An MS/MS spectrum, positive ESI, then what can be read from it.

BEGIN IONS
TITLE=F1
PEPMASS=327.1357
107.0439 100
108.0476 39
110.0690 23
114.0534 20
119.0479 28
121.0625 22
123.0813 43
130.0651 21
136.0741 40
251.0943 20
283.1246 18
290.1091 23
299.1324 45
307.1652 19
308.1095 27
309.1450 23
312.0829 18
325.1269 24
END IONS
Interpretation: Tentative composition C18H19N2O4+. Some main peaks are unassigned, so the spectrum may be mixed. tR 5.7 min.

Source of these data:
MS platform: micrOTOF-Q II
Preparation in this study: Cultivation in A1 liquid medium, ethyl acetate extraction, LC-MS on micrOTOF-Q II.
Method: micrOTOF-Q II
Run type: medium control
Extract: ethyl acetate
Medium: A1 liquid medium
Material: bacterial culture extract
Study: Marine Bacteria from Sao / Brazil
Accession: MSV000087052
